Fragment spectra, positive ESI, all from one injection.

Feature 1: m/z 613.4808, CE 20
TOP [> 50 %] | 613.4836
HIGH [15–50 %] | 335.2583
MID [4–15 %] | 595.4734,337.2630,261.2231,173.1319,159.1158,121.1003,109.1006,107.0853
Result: Likely formula C39H64O5 ([M+H]+, ion C39H65O5+). Estimated probability 0.82. Observed at 3.8 min.
Peaks: m/z 613.4836 C39H65O5+ precursor | m/z 595.4734 C39H63O4+ loss of H2O | m/z 335.2583 C21H35O3+ | m/z 261.2231 C18H29O+ | m/z 173.1319 C13H17+ | m/z 159.1158 C12H15+ | m/z 109.1006 C8H13+ | m/z 107.0853 C8H11+

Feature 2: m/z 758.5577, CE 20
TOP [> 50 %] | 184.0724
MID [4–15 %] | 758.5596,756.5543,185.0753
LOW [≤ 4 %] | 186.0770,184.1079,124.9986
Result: Likely the lipid PC 34:3 (C42H78NO8P, [M+H]+). What was isolated is the M+2 isotope of that ion. Estimated probability 0.83. Observed at 3.9 min.

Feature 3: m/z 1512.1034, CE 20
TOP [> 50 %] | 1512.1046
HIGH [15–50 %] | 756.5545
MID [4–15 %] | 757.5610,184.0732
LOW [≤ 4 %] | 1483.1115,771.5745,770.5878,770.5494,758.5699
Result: The ion is C84H157N2O16P2+. This ion alone may not settle the call. Observed at 4.0 min.

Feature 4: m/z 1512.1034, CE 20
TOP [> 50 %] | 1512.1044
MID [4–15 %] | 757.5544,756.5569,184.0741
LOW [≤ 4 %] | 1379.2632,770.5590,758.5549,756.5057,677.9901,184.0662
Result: Ion formula probably C84H157N2O16P2+. This ion alone may not settle the call. Observed at 4.0 min.

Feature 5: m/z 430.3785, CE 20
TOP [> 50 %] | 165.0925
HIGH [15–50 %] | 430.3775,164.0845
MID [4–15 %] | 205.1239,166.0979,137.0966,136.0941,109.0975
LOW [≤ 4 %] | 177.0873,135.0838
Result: Ion formula probably C29H49O2+. What was isolated is the M+1 isotope of that ion. Estimated probability 0.70. Observed at 4.4 min.

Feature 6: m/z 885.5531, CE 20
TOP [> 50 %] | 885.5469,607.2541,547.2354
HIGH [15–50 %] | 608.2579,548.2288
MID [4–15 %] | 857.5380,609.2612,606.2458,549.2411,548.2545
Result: Likely formula C55H72N4O6 ([M+H]+, ion C55H73N4O6+). Estimated probability 0.88. Observed at 5.2 min.
Ranked candidates for C55H72N4O6 [M+H]+: C=CC1=C(C)C2=NC1=CC1=NC(=C(CC)C1=CO)C=c1[nH]c3c(c1C)C(=O)C(C(=O)OC)C=3C1=NC(=C2)C(C)C1CCC(=O)OCC=C(C)CCCC(C)CCCC(C)CCCC(C)C (30%) | C=CC1=C(C)C2=NC1=CC1=NC(=CC3=NC4=C(C5=NC(=C2)C(C)C5CCC(=O)OCC=C(C)CCCC(C)CCCC(C)CCCC(C)C)C(O)(C(=O)OC)C(=O)C4=C3C)C(CC)=C1C (7%) | C=CC1=C2C=C3N=C(C=c4[nH]c5c(c4C)C(=O)C(C(=O)OC)C=5C4=NC(=CC(=N2)C1=CO)C(C)C4CCC(=O)OCC=C(C)CCCC(C)CCCC(C)CCCC(C)C)C(CC)=C3C (4%) | other (59%)
Peaks: m/z 885.5469 C55H73N4O6+ precursor | m/z 607.2541 C35H35N4O6+ | m/z 549.2411 C34H33N2O5+ | m/z 548.2545 C34H34N3O4+ | m/z 547.2354 C33H31N4O4+

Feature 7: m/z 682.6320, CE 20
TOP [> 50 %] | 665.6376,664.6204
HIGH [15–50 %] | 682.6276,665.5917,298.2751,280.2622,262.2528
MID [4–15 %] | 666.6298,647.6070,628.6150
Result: Likely formula C42H83NO5 ([M+H]+, ion C42H84NO5+). Class: Sphingolipids. Estimated probability 0.83. Observed at 5.7 min.
Peaks: m/z 682.6276 C42H84NO5+ precursor | m/z 664.6204 C42H82NO4+ loss of H2O | m/z 298.2751 C18H36NO2+ | m/z 280.2622 C18H34NO+ | m/z 262.2528 C18H32N+

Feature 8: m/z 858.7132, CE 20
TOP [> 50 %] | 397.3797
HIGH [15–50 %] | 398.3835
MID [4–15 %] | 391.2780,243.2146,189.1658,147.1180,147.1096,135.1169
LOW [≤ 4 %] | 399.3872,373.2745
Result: Tentatively Sitoindoside II, CCCCCCCCC=CCCCCCCCC(=O)OCC1OC(OC2CCC3(C)C(=CCC4C3CCC3(C)C(C(C)CCC(CC)C(C)C)CCC43)C2)C(O)C(O)C1O or a related isomer (C53H92O7, [M+NH4]+). Class: Steroids and steroid derivatives. Estimated probability 0.54. Observed at 6.3 min.
Ranked candidates for C53H92O7 [M+NH4]+: Sitoindoside II, CCCCCCCCC=CCCCCCCCC(=O)OCC1OC(OC2CCC3(C)C(=CCC4C3CCC3(C)C(C(C)CCC(CC)C(C)C)CCC43)C2)C(O)C(O)C1O (54%) | other (46%)
Peaks: m/z 397.3797 C29H49+ | m/z 189.1658 C14H21+ | m/z 147.1180 C11H15+ | m/z 135.1169 C10H15+

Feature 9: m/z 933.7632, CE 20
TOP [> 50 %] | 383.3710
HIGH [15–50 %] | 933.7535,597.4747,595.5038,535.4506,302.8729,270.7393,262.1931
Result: Ion formula probably C59H101N2O6+. This ion alone may not settle the call. Estimated probability 0.75. Observed at 7.4 min.
Peaks: m/z 383.3710 C28H47+

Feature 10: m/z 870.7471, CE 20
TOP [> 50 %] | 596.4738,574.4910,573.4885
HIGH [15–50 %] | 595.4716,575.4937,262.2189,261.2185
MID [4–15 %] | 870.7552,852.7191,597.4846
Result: Ion formula probably C55H98NO6+. Class: Glycerolipids. What was isolated is the M+2 isotope of that ion. Estimated probability 0.89. Observed at 7.7 min.

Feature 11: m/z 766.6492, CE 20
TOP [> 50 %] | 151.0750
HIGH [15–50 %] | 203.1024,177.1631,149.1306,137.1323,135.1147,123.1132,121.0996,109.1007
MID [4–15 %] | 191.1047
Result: Likely formula C53H80O2 ([M+NH4]+, ion C53H84NO2+). This scan alone may not settle the call. Estimated probability 0.79. Observed at 7.9 min.
Ranked candidates for C53H80O2 [M+NH4]+: Plastoquinone, CC(C)=CCCC(C)=CCCC(C)=CCCC(C)=CCCC(C)=CCCC(C)=CCCC(C)=CCCC(C)=CCCC(C)=CCC1=CC(=O)C(C)=C(C)C1=O (33%) | CC(C)=CCCC(C)=CCCC(C)=CCCC(C)=CCCC(C)=CCCC=C(C)CCC(C)=CCCC(C)=CCCC(C)=CCC1=CC(=O)C(C)=C(C)C1=O (3%) | other (64%)
Peaks: m/z 191.1047 C12H15O2+ | m/z 177.1631 C13H21+ | m/z 151.0750 C9H11O2+ | m/z 137.1323 C10H17+ | m/z 109.1007 C8H13+

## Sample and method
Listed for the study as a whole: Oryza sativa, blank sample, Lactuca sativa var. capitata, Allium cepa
Mass spectrometer: Waters Xevo G2 Q-Tof
Sample: tissue: leaf, stem; organism: Eutrema japonicum
Data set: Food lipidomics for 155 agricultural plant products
